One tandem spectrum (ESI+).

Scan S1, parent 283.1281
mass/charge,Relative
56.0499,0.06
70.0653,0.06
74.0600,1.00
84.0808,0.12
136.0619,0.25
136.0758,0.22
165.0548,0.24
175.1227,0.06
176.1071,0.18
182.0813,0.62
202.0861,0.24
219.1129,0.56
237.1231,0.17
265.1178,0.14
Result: [M+H]+ of C13H18N2O5; probably Thr-Tyr, CC(O)C(N)C(=O)NC(Cc1ccc(O)cc1)C(=O)O or a near isomer. Likely class: Carboxylic acids and derivatives. Estimated probability 0.71. tR 2.1 min.
Peak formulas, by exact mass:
265.1178 = C13H17N2O4+
237.1231 = C12H17N2O3+
219.1129 = C12H15N2O2+
202.0861 = C12H12NO2+
182.0813 = C9H12NO3+
176.1071 = C11H14NO+
175.1227 = C11H15N2+
165.0548 = C9H9O3+
136.0758 = C8H10NO+
84.0808 = C5H10N+
74.0600 = C3H8NO+
70.0653 = C4H8N+
56.0499 = C3H6N+
Ranked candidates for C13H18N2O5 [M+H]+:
0.71 Thr-Tyr, CC(O)C(N)C(=O)NC(Cc1ccc(O)cc1)C(=O)O
0.29 not listed

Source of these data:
Sample origin: Hyaena hyaena
MS platform: Q Exactive
Method: LC-MS/MS, Q Exactive, DDA
Extract: 50% methanol
Material: feces
Dataset: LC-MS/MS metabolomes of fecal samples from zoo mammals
